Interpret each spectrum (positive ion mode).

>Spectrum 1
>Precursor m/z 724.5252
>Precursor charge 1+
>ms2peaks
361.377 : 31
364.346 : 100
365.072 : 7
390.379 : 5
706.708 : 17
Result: The ion is C41H75NO7P+. This scan alone may not settle the call. Some main peaks are unassigned, so the spectrum may be mixed. RT 3393 s.

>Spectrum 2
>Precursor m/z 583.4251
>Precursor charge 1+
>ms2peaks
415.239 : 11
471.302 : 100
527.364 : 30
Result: Ion C37H60O3P+, likely [M+H]+ of C37H59O3P; structure open. Likely class: Benzene and substituted derivatives. This scan alone may not settle the call. (p = 0.77). RT 3402 s.
Annotated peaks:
- 527.364: C33H52O3P+ loss of C4H8
- 471.302: C29H44O3P+
- 415.239: C25H36O3P+
Possible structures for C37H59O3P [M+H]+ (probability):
- CCCCC(CC)COP1Oc2c(cc(C(C)(C)C)cc2C(C)(C)C)Cc2cc(C(C)(C)C)cc(C(C)(C)C)c2O1, p=0.14
- CCCCCCCCOP1Oc2c(cc(C(C)(C)C)cc2C(C)(C)C)Cc2cc(C(C)(C)C)cc(C(C)(C)C)c2O1, p=0.08
- other, p=0.78

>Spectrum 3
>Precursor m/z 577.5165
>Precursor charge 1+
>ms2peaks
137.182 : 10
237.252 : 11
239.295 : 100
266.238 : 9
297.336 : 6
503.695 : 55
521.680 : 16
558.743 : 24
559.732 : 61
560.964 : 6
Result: The ion is C37H69O4+. This scan alone may not settle the call. RT 3399 s.

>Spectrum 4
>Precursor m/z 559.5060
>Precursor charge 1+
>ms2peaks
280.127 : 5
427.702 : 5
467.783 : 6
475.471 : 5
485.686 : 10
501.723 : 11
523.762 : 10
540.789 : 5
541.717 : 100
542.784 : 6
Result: Tentative composition C37H67O3+. Another ion of the same compound would help confirm this. Some main peaks are unassigned, so the spectrum may be mixed. RT 3396 s.

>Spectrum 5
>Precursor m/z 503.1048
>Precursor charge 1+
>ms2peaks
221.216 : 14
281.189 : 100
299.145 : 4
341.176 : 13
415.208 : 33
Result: Likely siloxane background ion. This scan alone may not settle the call. (p = 0.93). RT 3369 s.

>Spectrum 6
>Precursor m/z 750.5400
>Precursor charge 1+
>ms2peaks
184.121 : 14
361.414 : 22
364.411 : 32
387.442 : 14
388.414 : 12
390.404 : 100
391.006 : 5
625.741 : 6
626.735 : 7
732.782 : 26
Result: Tentative composition C43H77NO7P+. This scan alone may not settle the call. Some main peaks are unassigned, so the spectrum may be mixed. RT 3384 s.

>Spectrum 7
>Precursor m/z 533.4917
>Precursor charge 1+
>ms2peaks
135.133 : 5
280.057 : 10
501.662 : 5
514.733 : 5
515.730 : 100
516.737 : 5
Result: The ion is C35H65O3+. This scan alone may not settle the call. Some main peaks are unassigned, so the spectrum may be mixed. RT 3343 s.

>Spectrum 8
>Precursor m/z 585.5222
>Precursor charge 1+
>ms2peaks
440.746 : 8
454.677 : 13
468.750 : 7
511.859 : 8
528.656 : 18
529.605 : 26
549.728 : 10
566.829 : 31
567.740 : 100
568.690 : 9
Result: The ion is C39H69O3+. Another ion of the same compound would help confirm this. Some main peaks are unassigned, so the spectrum may be mixed. RT 3414 s.

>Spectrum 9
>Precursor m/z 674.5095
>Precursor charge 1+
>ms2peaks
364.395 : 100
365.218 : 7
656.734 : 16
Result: Tentative composition C37H73NO7P+. (p = 0.54). RT 3386 s.
Annotated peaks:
- 364.395: C25H50N+

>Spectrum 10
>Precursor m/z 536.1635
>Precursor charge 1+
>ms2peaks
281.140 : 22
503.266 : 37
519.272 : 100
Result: Likely siloxane background ion. This scan alone may not settle the call. (p = 0.93). RT 3365 s.

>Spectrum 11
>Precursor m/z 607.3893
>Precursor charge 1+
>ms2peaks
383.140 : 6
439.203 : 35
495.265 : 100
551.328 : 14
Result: Ion C38H56O4P+, likely [M+H]+ of C38H55O4P; structure open. Likely class: Organic phosphoric acids and derivatives. (p = 0.88). RT 3359 s.
Annotated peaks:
- 551.328: C34H48O4P+ loss of C4H8
- 495.265: C30H40O4P+
- 439.203: C26H32O4P+
- 383.140: C22H24O4P+
Possible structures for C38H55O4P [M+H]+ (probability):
- CC(C)(C)c1ccc(OP(=O)(Oc2ccc(C(C)(C)C)cc2C(C)(C)C)Oc2ccc(C(C)(C)C)cc2C(C)(C)C)cc1 (in silico), p=0.16
- (2-tert-butylphenyl) bis(2,4-ditert-butylphenyl) phosphate, CC(C)(C)c1ccc(OP(=O)(Oc2ccccc2C(C)(C)C)Oc2ccc(C(C)(C)C)cc2C(C)(C)C)c(C(C)(C)C)c1, p=0.04
- other, p=0.80

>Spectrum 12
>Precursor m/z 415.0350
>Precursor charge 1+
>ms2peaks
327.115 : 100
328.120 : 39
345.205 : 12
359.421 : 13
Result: Likely inorganic or metal-containing ion. This scan alone may not settle the call. (p = 0.78). RT 3373 s.

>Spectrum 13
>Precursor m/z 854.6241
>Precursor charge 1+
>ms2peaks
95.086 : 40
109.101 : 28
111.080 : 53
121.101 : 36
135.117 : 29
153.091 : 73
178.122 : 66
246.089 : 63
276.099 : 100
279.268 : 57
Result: By mass alone: 135.117 C10H15+, 121.101 C9H13+, 109.101 C8H13+, 95.086 C7H11+. No confident formula. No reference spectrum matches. RT 3334 s.

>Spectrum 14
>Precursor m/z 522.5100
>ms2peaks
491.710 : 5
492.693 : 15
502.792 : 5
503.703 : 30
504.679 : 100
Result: Likely inorganic or metal-containing ion. (p = 0.80). RT 3399 s.

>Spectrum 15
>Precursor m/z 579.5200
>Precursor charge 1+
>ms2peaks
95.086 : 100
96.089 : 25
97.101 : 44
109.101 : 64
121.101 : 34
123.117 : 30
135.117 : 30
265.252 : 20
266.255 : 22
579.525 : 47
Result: By mass alone: 135.117 C10H15+, 123.117 C9H15+, 121.101 C9H13+, 109.101 C8H13+, 97.101 C7H13+, 95.086 C7H11+. No confident formula. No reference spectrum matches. RT 3413 s.

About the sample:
Source: Homo sapiens
Acquired on: LTQ Orbitrap Velos
Preparation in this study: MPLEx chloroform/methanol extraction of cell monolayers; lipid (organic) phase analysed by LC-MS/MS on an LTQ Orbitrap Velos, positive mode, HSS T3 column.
Treatment: mock infection
Material: primary human airway epithelial cells
Time: 36 h
Method: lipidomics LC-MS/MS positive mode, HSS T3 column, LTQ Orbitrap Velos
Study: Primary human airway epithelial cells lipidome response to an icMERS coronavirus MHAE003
